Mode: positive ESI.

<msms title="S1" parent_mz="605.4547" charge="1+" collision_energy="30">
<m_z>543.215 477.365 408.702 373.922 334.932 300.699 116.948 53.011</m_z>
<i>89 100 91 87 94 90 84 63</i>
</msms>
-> Composition C35H66KO5+; not identified further. Another ion of the same compound would help confirm this. Some main peaks are unassigned, so the spectrum may be mixed. Observed at 36.8 min.

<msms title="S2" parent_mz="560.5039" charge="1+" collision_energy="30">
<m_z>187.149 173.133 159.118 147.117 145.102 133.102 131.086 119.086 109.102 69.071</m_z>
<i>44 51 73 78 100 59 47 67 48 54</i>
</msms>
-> Tentative composition C36H66NO3+. Confidence 0.65. Observed at 36.8 min.
Peak assignments: 187.149 C14H19+; 173.133 C13H17+; 159.118 C12H15+; 147.117 C11H15+; 145.102 C11H13+; 133.102 C10H13+; 131.086 C10H11+; 119.086 C9H11+; 109.102 C8H13+; 69.071 C5H9+

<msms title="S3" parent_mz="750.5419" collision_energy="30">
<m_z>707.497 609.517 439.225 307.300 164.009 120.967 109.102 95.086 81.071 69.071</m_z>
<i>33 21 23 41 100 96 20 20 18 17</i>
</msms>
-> Ion C41H78NNaO7P+, likely [M+Na]+ of C41H78NO7P; structure open. Likely class: Glycerophospholipids. Confidence 0.89. Observed at 36.8 min.
Peak assignments: 307.300 C21H39O+; 164.009 C2H8NNaO4P+; 109.102 C8H13+; 95.086 C7H11+; 81.071 C6H9+; 69.071 C5H9+

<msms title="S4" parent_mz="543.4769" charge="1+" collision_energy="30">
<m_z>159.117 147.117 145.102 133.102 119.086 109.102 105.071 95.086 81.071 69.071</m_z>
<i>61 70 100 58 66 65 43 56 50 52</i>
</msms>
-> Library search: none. Candidate ion formulas, none certain: C36H63O3+ 0.84. The first would be C36H62O3 as [M+H]+. If C36H63O3+: fragments: 159.117 C12H15+, 147.117 C11H15+, 145.102 C11H13+, 133.102 C10H13+, 119.086 C9H11+, 109.102 C8H13+, 105.071 C8H9+, 95.086 C7H11+, 81.071 C6H9+, 69.071 C5H9+. Observed at 36.8 min.

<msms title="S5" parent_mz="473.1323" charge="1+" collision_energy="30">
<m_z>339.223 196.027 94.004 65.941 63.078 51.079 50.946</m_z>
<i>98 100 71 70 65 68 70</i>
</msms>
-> Tentative composition C21H26KN2O8+. Another ion of the same compound would help confirm this. Some main peaks are unassigned, so the spectrum may be mixed. Observed at 36.9 min.

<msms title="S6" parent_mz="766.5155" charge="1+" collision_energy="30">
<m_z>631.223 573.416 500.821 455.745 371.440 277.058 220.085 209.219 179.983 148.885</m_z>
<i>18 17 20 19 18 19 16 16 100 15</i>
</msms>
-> Composition C41H78KNO7P+; not identified further. Another ion of the same compound would help confirm this. Observed at 36.9 min.

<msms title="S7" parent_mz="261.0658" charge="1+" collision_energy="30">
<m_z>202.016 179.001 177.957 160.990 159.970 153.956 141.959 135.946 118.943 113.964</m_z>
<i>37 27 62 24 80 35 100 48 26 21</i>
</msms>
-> Probably not a sample metabolite as such: iron adduct ion, FeC9H19NO4+. Confidence 0.83. Observed at 36.9 min.

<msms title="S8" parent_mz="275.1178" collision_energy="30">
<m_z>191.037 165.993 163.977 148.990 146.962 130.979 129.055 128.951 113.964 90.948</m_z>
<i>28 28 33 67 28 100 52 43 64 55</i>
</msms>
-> Probably not a sample metabolite as such: iron adduct ion, FeC11H25NO3+. Confidence 0.91. Observed at 36.9 min.

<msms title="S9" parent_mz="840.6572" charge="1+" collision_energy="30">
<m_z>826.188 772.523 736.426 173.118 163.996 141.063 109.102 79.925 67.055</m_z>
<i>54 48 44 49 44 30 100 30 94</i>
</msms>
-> Ion C48H90NO10+, likely [M+NH4]+ of C48H86O10; structure open. This scan alone may not settle the call. Confidence 0.72. Observed at 36.9 min.
Peak assignments: 173.118 C9H17O3+; 109.102 C8H13+; 67.055 C5H7+

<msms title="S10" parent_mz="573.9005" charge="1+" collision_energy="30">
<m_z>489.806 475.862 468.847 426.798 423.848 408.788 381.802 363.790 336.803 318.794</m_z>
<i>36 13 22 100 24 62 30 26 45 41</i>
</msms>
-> Likely inorganic or metal-containing ion. Confidence 0.80. Observed at 36.9 min.

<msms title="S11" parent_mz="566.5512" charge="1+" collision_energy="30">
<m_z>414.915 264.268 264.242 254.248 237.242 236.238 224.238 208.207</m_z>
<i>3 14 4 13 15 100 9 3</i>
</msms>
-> Likely the lipid Cer 36:1;O2 (C36H71NO3, [M+H]+). Confidence 0.76. Observed at 36.9 min.
Peak assignments: 254.248 C16H32NO+; 236.238 C16H30N+; 224.238 C15H30N+

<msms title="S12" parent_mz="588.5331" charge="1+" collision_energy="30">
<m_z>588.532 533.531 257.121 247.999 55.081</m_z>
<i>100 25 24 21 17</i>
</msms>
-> Composition C36H71NNaO3+; not identified further. Another ion of the same compound would help confirm this. Observed at 37.0 min.

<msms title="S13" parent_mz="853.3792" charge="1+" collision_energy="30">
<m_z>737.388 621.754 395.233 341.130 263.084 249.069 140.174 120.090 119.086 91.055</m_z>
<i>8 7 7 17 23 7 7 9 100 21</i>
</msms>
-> Tentatively CC(C)(c1ccccc1)c1ccc(OP2OCC3(CO2)COP(Oc2ccc(C(C)(C)c4ccccc4)cc2C(C)(C)c2ccccc2)OC3)c(C(C)(C)c2ccccc2)c1 (C53H58O6P2, [M+H]+). Confidence 0.54. Observed at 37.1 min.
Candidates for C53H58O6P2 [M+H]+, with the chance of each: 54% CC(C)(c1ccccc1)c1ccc(OP2OCC3(CO2)COP(Oc2ccc(C(C)(C)c4ccccc4)cc2C(C)(C)c2ccccc2)OC3)c(C(C)(C)c2ccccc2)c1; 7% CC(C)(c1ccccc1)c1ccc(OP2OCC3(CO2)COP(Oc2ccc(C(C)(C)c4ccccc4)cc2C(C)(C)c2ccccc2)OC3)c(CCCc2ccccc2)c1; 39% none of these
Peak assignments: 263.084 C14H16O3P+; 249.069 C13H14O3P+; 119.086 C9H11+; 91.055 C7H7+

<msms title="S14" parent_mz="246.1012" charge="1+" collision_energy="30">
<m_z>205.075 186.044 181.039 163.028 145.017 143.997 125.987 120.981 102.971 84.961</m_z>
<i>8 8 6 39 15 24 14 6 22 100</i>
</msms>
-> Probably not a sample metabolite as such: calcium adduct ion, CaC9H20NO4+. Confidence 0.85. Observed at 37.1 min.

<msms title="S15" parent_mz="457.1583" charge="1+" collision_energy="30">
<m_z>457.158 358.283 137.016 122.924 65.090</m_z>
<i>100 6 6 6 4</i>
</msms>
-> Tentative composition C21H26N2NaO8+. Another ion of the same compound would help confirm this. Observed at 37.1 min.

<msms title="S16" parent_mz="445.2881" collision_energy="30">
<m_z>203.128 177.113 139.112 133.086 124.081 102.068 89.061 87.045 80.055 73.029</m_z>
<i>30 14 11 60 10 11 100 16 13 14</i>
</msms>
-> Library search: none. No formula scored well. Observed at 37.1 min.

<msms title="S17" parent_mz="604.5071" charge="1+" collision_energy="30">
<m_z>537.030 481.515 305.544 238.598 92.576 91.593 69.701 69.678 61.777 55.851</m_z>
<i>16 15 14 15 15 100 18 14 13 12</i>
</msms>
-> Composition C36H71KNO3+; not identified further. Another ion of the same compound would help confirm this. Some main peaks are unassigned, so the spectrum may be mixed. Observed at 37.2 min.

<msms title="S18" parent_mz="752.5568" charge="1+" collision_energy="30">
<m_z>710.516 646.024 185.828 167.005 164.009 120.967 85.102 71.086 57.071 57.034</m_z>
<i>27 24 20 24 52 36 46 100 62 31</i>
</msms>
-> Tentative composition C41H80NNaO7P+. Likely class: Glycerophospholipids. Confidence 0.73. Observed at 37.2 min.
Peak assignments: 164.009 C2H8NNaO4P+; 85.102 C6H13+; 71.086 C5H11+; 57.071 C4H9+; 57.034 C3H5O+

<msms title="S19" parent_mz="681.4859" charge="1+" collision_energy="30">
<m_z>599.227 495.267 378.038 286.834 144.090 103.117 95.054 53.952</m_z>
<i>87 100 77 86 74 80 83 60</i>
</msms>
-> Composition C41H70KO5+; not identified further. Another ion of the same compound would help confirm this. Some main peaks are unassigned, so the spectrum may be mixed. Observed at 37.2 min.

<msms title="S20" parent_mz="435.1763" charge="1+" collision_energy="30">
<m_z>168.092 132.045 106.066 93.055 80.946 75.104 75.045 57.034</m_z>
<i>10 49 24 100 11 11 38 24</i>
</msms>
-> Tentative composition C21H27N2O8+. Confidence 0.63. Observed at 37.3 min.
Candidates for C21H26N2O8 [M+H]+, with the chance of each: 18% O=C(Nc1ccc(Cc2ccc(NC(=O)OCC(O)CO)cc2)cc1)OCC(O)CO (in silico); 82% none of these
Peak assignments: 132.045 C8H6NO+; 106.066 C7H8N+; 93.055 C3H9O3+; 75.045 C3H7O2+; 57.034 C3H5O+

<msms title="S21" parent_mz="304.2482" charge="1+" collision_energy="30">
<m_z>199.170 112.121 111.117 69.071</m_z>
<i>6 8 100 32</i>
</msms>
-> [M+NH4]+ of C16H30O4, probably 2,2,4-Trimethyl-1,3-pentadienol diisobutyrate, CC(C)C(=O)OCC(C)(C)C(OC(=O)C(C)C)C(C)C. Likely class: Carboxylic acids and derivatives. Confidence 0.87. Observed at 37.3 min.
Candidates for C16H30O4 [M+NH4]+, with the chance of each: 87% 2,2,4-Trimethyl-1,3-pentadienol diisobutyrate, CC(C)C(=O)OCC(C)(C)C(OC(=O)C(C)C)C(C)C; 4% (3-butanoyloxy-2,2,4-trimethylpentyl) butanoate, CCCC(=O)OCC(C)(C)C(OC(=O)CCC)C(C)C; 9% none of these
Peak assignments: 199.170 C12H23O2+; 111.117 C8H15+; 69.071 C5H9+

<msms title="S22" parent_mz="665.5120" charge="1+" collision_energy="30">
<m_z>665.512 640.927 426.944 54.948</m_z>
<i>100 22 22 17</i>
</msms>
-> Composition C41H70NaO5+; not identified further. Another ion of the same compound would help confirm this. Observed at 37.3 min.

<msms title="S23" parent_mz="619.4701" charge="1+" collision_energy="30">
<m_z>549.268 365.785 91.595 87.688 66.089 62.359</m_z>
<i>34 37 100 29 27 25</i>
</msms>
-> Composition C36H68KO5+; not identified further. Another ion of the same compound would help confirm this. Some main peaks are unassigned, so the spectrum may be mixed. Observed at 37.4 min.

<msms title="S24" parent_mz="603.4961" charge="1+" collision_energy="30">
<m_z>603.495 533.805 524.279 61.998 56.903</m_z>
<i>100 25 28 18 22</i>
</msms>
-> Composition C36H68NaO5+; not identified further. Another ion of the same compound would help confirm this. Observed at 37.4 min.

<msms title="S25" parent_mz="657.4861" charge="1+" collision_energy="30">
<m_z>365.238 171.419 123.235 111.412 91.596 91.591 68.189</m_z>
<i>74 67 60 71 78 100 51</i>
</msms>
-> Composition C39H70KO5+; not identified further. Another ion of the same compound would help confirm this. Some main peaks are unassigned, so the spectrum may be mixed. Observed at 37.5 min.

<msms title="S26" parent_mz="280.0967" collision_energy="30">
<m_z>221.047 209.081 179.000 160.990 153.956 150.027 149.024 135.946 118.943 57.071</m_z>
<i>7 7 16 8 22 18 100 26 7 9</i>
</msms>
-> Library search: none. Candidate ion formulas, none certain: C17H14NO3+ 0.24. Observed at 37.5 min.

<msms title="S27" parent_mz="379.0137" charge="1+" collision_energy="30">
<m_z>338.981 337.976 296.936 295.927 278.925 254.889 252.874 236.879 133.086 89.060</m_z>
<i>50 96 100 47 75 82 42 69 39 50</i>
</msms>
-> Likely inorganic or metal-containing ion. Confidence 0.80. Observed at 37.5 min.

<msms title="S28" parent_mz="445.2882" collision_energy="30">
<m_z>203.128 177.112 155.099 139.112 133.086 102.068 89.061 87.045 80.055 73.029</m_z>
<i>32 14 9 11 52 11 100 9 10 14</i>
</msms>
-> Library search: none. No formula scored well. Observed at 37.5 min.

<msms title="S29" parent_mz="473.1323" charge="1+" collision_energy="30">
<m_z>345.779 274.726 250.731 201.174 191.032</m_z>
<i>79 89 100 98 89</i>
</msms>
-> Composition C21H26KN2O8+; not identified further. Another ion of the same compound would help confirm this. Some main peaks are unassigned, so the spectrum may be mixed. Observed at 37.5 min.

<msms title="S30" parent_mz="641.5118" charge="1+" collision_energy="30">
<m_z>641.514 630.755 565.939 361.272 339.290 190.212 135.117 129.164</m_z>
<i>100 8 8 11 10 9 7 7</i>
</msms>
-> Ion C39H70NaO5+, likely [M+Na]+ of C39H70O5; structure open. Likely class: Glycerolipids. This scan alone may not settle the call. Confidence 0.90. Observed at 37.5 min.
Peak assignments: 641.514 precursor; 361.272 C21H38NaO3+; 339.290 C21H39O3+; 135.117 C10H15+; 129.164 C9H21+

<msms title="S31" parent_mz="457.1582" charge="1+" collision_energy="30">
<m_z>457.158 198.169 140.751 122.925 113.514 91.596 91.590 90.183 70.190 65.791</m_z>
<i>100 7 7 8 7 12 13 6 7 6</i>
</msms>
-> Composition C21H26N2NaO8+; not identified further. Another ion of the same compound would help confirm this. Observed at 37.5 min.

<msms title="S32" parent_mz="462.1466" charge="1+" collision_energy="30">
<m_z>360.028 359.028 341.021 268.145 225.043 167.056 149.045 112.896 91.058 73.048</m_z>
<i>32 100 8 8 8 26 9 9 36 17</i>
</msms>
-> Likely siloxane background ion. Confidence 0.95. Observed at 37.5 min.

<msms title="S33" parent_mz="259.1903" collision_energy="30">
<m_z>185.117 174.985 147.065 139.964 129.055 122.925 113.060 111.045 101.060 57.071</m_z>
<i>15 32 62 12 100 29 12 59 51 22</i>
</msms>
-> Tentatively dibutyladipate, CCCCOC(=O)CCCCC(=O)OCCCC (C14H26O4, [M+H]+). Likely class: Fatty Acyls. Confidence 0.54. Observed at 37.6 min.
Candidates for C14H26O4 [M+H]+, with the chance of each: 54% dibutyladipate, CCCCOC(=O)CCCCC(=O)OCCCC; 19% Diisobutyl adipate, CC(C)COC(=O)CCCCC(=O)OCC(C)C; 27% none of these
Peak assignments: 185.117 C10H17O3+; 147.065 C6H11O4+; 129.055 C6H9O3+; 113.060 C6H9O2+; 111.045 C6H7O2+; 101.060 C5H9O2+; 57.071 C4H9+

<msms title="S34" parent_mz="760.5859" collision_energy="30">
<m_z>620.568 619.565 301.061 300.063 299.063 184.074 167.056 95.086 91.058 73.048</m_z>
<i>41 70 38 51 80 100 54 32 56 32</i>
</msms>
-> Composition C42H83NO8P+; not identified further. The spectrum may be mixed. Observed at 37.6 min.

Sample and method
Organism listed for the study: Reticulitermes speratus
Acquired on: Q Exactive
Run details: organism: Reticulitermes speratus; isolate: SMC_MT552; tissue: Soldier midgut content
